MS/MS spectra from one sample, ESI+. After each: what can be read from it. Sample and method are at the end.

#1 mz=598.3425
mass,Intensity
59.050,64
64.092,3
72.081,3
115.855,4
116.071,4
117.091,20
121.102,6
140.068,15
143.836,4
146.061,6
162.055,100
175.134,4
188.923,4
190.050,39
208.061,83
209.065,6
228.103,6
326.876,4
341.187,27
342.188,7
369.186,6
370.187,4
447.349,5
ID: Fragments with one fitting formula: 121.102 C9H13+, 117.091 C6H13O2+, 59.050 C3H7O+. Eluted at 4.6 min.

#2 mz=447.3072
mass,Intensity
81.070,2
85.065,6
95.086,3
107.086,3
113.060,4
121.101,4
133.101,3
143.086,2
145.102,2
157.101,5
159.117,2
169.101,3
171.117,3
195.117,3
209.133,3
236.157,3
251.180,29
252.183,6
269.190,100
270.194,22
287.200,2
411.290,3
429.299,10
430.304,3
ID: Ion formula C25H44NaO5+; adduct and structure open. Another ion of the same compound would help confirm this. Eluted at 4.6 min.

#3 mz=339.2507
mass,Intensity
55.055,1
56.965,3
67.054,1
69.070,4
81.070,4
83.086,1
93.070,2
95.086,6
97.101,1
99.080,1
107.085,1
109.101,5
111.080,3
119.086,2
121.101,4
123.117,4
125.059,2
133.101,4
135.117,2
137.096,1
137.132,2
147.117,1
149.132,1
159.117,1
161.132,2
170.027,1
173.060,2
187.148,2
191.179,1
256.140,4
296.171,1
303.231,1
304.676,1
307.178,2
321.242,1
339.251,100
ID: Fragments with one fitting formula: 149.132 C11H17+, 137.132 C10H17+, 135.117 C10H15+, 133.101 C10H13+, 123.117 C9H15+, 121.101 C9H13+, 119.086 C9H11+, 109.101 C8H13+, 107.085 C8H11+, 97.101 C7H13+, 95.086 C7H11+, 93.070 C7H9+, 83.086 C6H11+, 81.070 C6H9+, 69.070 C5H9+, 67.054 C5H7+, 55.055 C4H7+. Eluted at 4.5 min.

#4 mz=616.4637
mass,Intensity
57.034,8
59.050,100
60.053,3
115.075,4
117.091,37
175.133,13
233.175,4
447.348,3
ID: [M+NH4]+ of C30H62O11, probably PPG (10), CC(O)COC(C)COC(C)COC(C)COC(C)COC(C)COC(C)COC(C)COC(C)COC(C)CO. Likely class: Organooxygen compounds. Eluted at 4.6 min.
Chance of each structure for C30H62O11 [M+NH4]+: PPG (10), CC(O)COC(C)COC(C)COC(C)COC(C)COC(C)COC(C)COC(C)COC(C)COC(C)CO: 0.81; CC(O)COC(C)COC(C)COC(C)COC(C)COCC(C)OCC(C)OCC(C)OCC(C)OCC(C)O: 0.06; none of these: 0.13
Fragment ions: 175.133 C9H19O3+; 117.091 C6H13O2+; 59.050 C3H7O+; 57.034 C3H5O+

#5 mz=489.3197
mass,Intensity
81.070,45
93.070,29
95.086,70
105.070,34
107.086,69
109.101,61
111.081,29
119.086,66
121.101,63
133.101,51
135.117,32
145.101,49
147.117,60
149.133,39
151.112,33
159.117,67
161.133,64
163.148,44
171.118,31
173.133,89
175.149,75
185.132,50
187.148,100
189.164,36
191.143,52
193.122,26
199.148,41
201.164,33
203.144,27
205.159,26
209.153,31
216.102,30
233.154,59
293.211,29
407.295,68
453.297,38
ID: Fragments with one fitting formula: 173.133 C13H17+, 171.118 C13H15+, 163.148 C12H19+, 161.133 C12H17+, 159.117 C12H15+, 149.133 C11H17+, 147.117 C11H15+, 145.101 C11H13+, 135.117 C10H15+, 133.101 C10H13+, 121.101 C9H13+, 119.086 C9H11+, 109.101 C8H13+, 107.086 C8H11+, 105.070 C8H9+, 95.086 C7H11+, 93.070 C7H9+, 81.070 C6H9+. Eluted at 4.4 min.

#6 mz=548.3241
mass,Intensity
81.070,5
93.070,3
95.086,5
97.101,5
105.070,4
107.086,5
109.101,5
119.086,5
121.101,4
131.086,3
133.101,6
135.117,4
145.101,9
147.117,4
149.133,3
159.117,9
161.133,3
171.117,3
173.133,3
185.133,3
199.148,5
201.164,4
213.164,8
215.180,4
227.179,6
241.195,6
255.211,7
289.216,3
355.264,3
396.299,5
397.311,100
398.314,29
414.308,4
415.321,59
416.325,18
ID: Ion C27H50NO8S+, likely [M+NH4]+ of C27H46O8S; structure open. Eluted at 4.4 min.

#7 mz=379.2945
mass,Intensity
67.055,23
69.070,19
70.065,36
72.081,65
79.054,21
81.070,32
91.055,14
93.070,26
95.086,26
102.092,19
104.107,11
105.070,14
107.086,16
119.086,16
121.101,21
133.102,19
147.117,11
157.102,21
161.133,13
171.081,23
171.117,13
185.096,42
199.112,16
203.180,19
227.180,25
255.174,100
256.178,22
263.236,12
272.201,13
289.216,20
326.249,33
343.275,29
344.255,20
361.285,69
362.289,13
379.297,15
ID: Ion C22H39N2O3+, likely [M+H]+ of C22H38N2O3; structure open. Eluted at 4.6 min.
Fragment ions: 379.297 C22H39N2O3+ (precursor); 361.285 C22H37N2O2+ (H2O lost); 343.275 C22H35N2O+ (2 H2O lost); 326.249 C22H32NO+ (2 H2O + NH3 lost); 289.216 C19H29O2+ (C3H10N2O lost); 203.180 C15H23+; 199.112 C14H15O+; 185.096 C13H13O+; 171.117 C13H15+; 171.081 C12H11O+; 161.133 C12H17+; 157.102 C12H13+; 147.117 C11H15+; 133.102 C10H13+; 121.101 C9H13+; 119.086 C9H11+; 107.086 C8H11+; 105.070 C8H9+; 104.107 C5H14NO+; 102.092 C5H12NO+; 95.086 C7H11+; 93.070 C7H9+; 91.055 C7H7+; 81.070 C6H9+; 79.054 C6H7+; 72.081 C4H10N+; 70.065 C4H8N+; 69.070 C5H9+; 67.055 C5H7+

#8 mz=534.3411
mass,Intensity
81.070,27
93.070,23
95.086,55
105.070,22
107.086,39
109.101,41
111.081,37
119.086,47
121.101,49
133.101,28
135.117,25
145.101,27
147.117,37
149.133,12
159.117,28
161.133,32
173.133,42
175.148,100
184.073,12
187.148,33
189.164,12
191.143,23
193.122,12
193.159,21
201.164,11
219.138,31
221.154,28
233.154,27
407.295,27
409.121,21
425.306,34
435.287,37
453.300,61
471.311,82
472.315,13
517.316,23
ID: Ion C30H48NO7+, likely [M+NH4]+ of C30H44O7; structure open. Eluted at 4.4 min.
Fragment ions: 517.316 C30H45O7+ (NH3 lost); 471.311 C29H43O5+ (CH5NO2 lost); 453.300 C29H41O4+ (CH7NO3 lost); 425.306 C28H41O3+; 407.295 C28H39O2+; 233.154 C15H21O2+; 221.154 C14H21O2+; 219.138 C14H19O2+; 201.164 C15H21+; 193.159 C13H21O+; 193.122 C12H17O2+; 191.143 C13H19O+; 189.164 C14H21+; 187.148 C14H19+; 184.073 C9H12O4+•; 175.148 C13H19+; 173.133 C13H17+; 161.133 C12H17+; 159.117 C12H15+; 149.133 C11H17+; 147.117 C11H15+; 145.101 C11H13+; 135.117 C10H15+; 133.101 C10H13+; 121.101 C9H13+; 119.086 C9H11+; 111.081 C7H11O+; 109.101 C8H13+; 107.086 C8H11+; 105.070 C8H9+; 95.086 C7H11+; 93.070 C7H9+; 81.070 C6H9+

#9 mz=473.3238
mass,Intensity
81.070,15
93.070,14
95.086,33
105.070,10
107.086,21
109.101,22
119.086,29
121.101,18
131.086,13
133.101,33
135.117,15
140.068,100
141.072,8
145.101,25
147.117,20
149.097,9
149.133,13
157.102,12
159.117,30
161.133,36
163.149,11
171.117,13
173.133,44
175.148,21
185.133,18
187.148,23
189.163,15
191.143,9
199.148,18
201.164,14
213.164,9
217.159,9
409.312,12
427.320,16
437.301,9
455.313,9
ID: Best ion formula, uncertain: C29H45O5+. Eluted at 4.4 min.
Fragment ions: 427.320 C28H43O3+ (CH2O2 lost); 409.312 C28H41O2+ (CH2O2 + H2O lost); 217.159 C15H21O+; 213.164 C16H21+; 201.164 C15H21+; 199.148 C15H19+; 191.143 C13H19O+; 189.163 C14H21+; 187.148 C14H19+; 185.133 C14H17+; 175.148 C13H19+; 173.133 C13H17+; 171.117 C13H15+; 163.149 C12H19+; 161.133 C12H17+; 159.117 C12H15+; 157.102 C12H13+; 149.133 C11H17+; 149.097 C10H13O+; 147.117 C11H15+; 145.101 C11H13+; 135.117 C10H15+; 133.101 C10H13+; 131.086 C10H11+; 121.101 C9H13+; 119.086 C9H11+; 109.101 C8H13+; 107.086 C8H11+; 105.070 C8H9+; 95.086 C7H11+; 93.070 C7H9+; 81.070 C6H9+

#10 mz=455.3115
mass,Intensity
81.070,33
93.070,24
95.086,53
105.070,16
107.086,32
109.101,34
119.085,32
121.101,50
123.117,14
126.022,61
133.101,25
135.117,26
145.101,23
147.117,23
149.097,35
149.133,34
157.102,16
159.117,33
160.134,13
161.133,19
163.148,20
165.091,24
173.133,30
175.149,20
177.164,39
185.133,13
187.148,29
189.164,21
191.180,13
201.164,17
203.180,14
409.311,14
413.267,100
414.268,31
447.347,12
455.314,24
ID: Fragments with one fitting formula: 173.133 C13H17+, 163.148 C12H19+, 161.133 C12H17+, 160.134 C8H18NO2+, 159.117 C12H15+, 157.102 C12H13+, 149.133 C11H17+, 149.097 C10H13O+, 147.117 C11H15+, 145.101 C11H13+, 135.117 C10H15+, 133.101 C10H13+, 123.117 C9H15+, 121.101 C9H13+, 119.085 C9H11+, 109.101 C8H13+, 107.086 C8H11+, 105.070 C8H9+, 95.086 C7H11+, 93.070 C7H9+, 81.070 C6H9+. Eluted at 4.6 min.

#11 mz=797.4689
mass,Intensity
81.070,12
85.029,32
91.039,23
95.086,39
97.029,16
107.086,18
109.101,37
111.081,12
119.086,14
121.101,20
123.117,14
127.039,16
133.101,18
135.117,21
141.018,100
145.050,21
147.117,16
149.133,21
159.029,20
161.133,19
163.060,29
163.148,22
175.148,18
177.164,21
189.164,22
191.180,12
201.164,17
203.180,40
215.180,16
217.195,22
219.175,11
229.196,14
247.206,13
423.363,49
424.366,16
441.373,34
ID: [M+H]+ of C42H68O14; a weak lead is Soyasaponin III, CC1(C)CC(O)C2(C)CCC3(C)C(=CCC4C5(C)CCC(OC6OC(C(=O)O)C(O)C(O)C6OC6OC(CO)C(O)C(O)C6O)C(C)(CO)C5CCC43C)C2C1 or something close to it. Eluted at 4.5 min.
Chance of each structure for C42H68O14 [M+H]+: Soyasaponin III, CC1(C)CC(O)C2(C)CCC3(C)C(=CCC4C5(C)CCC(OC6OC(C(=O)O)C(O)C(O)C6OC6OC(CO)C(O)C(O)C6O)C(C)(CO)C5CCC43C)C2C1: 0.29; none of these: 0.71
Fragment ions: 441.373 C30H49O2+; 423.363 C30H47O+; 247.206 C17H27O+; 229.196 C17H25+; 219.175 C15H23O+; 217.195 C16H25+; 215.180 C16H23+; 203.180 C15H23+; 201.164 C15H21+; 191.180 C14H23+; 189.164 C14H21+; 177.164 C13H21+; 175.148 C13H19+; 163.148 C12H19+; 163.060 C6H11O5+; 161.133 C12H17+; 159.029 C6H7O5+; 149.133 C11H17+; 147.117 C11H15+; 145.050 C6H9O4+; 141.018 C6H5O4+; 135.117 C10H15+; 133.101 C10H13+; 127.039 C6H7O3+; 123.117 C9H15+; 121.101 C9H13+; 119.086 C9H11+; 111.081 C7H11O+; 109.101 C8H13+; 107.086 C8H11+; 97.029 C5H5O2+; 95.086 C7H11+; 91.039 C3H7O3+; 85.029 C4H5O2+; 81.070 C6H9+

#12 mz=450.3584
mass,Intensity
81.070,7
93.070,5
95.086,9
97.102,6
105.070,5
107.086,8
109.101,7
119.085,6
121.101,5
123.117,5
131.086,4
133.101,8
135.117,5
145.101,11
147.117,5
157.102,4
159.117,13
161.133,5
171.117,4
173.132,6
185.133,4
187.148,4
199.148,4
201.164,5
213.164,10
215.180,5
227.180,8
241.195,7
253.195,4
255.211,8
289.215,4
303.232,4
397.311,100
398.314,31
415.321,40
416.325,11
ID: Ion C27H48NO4+, likely [M+NH4]+ of C27H44O4; structure open. Likely class: Steroids and steroid derivatives. Eluted at 4.4 min.
Chance of each structure for C27H44O4 [M+NH4]+: 3beta,7alpha-Dihydroxy-5-cholestenoate, CC(CCCC(C)C1CCC2C3C(O)C=C4CC(O)CCC4(C)C3CCC12C)C(=O)O: 0.17; CC(CCCC(C)C1CCC2C3=CCC4CC(O)CCC4(C)C3CC(O)C21C)C(=O)O (in silico): 0.03; none of these: 0.80
Fragment ions: 415.321 C27H43O3+ (H2O + NH3 lost); 397.311 C27H41O2+ (2 H2O + NH3 lost); 241.195 C18H25+; 227.180 C17H23+; 215.180 C16H23+; 213.164 C16H21+; 201.164 C15H21+; 199.148 C15H19+; 187.148 C14H19+; 173.132 C13H17+; 171.117 C13H15+; 161.133 C12H17+; 159.117 C12H15+; 157.102 C12H13+; 147.117 C11H15+; 145.101 C11H13+; 135.117 C10H15+; 133.101 C10H13+; 131.086 C10H11+; 123.117 C9H15+; 121.101 C9H13+; 119.085 C9H11+; 109.101 C8H13+; 107.086 C8H11+; 105.070 C8H9+; 97.102 C7H13+; 95.086 C7H11+; 93.070 C7H9+; 81.070 C6H9+

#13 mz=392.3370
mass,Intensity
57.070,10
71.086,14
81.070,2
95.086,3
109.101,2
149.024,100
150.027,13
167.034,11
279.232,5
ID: Fragments with one fitting formula: 71.086 C5H11+, 57.070 C4H9+. Eluted at 4.4 min.

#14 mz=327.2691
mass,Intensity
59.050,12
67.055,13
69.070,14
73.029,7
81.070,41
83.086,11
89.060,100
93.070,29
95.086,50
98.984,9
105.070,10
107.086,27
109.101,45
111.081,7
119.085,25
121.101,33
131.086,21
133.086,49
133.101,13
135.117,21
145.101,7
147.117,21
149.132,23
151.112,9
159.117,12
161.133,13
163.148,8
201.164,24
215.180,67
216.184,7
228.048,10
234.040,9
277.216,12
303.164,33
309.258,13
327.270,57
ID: Best ion formula, uncertain: C23H35O+. Eluted at 4.5 min.
Chance of each structure: CC(CC=O)C1CCC2C3CCC4CC(O)CCC4(C)C3CC(O)C12C as [M+H-2H2O]+ (in silico): 0.06; C=C=CC(O)C1CCC2C3CCC4CC(O)CCC4(C)C3CCC12C as [M+H-H2O]+: 0.04; C=C1C=CCC23CCC4C(CCC5CC(O)CCC54C)C2CCC13 as [M+H]+: 0.04; none of these: 0.86
Fragment ions: 327.270 C23H35O+ (precursor); 309.258 C23H33+ (H2O lost); 215.180 C16H23+; 201.164 C15H21+; 163.148 C12H19+; 161.133 C12H17+; 159.117 C12H15+; 151.112 C10H15O+; 149.132 C11H17+; 147.117 C11H15+; 145.101 C11H13+; 135.117 C10H15+; 133.101 C10H13+; 131.086 C10H11+; 121.101 C9H13+; 119.085 C9H11+; 111.081 C7H11O+; 109.101 C8H13+; 107.086 C8H11+; 105.070 C8H9+; 95.086 C7H11+; 93.070 C7H9+; 83.086 C6H11+; 81.070 C6H9+; 69.070 C5H9+; 67.055 C5H7+; 59.050 C3H7O+

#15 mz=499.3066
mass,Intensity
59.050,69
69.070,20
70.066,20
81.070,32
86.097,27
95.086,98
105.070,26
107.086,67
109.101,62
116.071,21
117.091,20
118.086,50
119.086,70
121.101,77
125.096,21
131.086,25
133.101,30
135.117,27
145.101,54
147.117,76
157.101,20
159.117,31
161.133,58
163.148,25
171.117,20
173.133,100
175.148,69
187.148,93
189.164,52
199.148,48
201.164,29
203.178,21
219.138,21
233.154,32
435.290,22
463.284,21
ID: Mass differences fit 2 H2O to 463.284, CH2O2 + H2O to 435.290. Fragments with one fitting formula: 173.133 C13H17+, 171.117 C13H15+, 163.148 C12H19+, 161.133 C12H17+, 159.117 C12H15+, 157.101 C12H13+, 147.117 C11H15+, 145.101 C11H13+, 135.117 C10H15+, 133.101 C10H13+, 131.086 C10H11+, 121.101 C9H13+, 119.086 C9H11+, 118.086 C5H12NO2+, 117.091 C6H13O2+, 116.071 C5H10NO2+, 109.101 C8H13+, 107.086 C8H11+, 105.070 C8H9+, 95.086 C7H11+, 86.097 C5H12N+, 81.070 C6H9+, 70.066 C4H8N+, 69.070 C5H9+, 59.050 C3H7O+. Often a marker: 86.097 (leucine or isoleucine immonium), 70.066 (proline immonium); isomers are possible. Eluted at 4.4 min.

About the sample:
Organism or sample type: Mus musculus
Instrument: Q Exactive
Strain: C57BL/6N
Material: feces
Method: C18 UHPLC, Q Exactive, positive mode
Data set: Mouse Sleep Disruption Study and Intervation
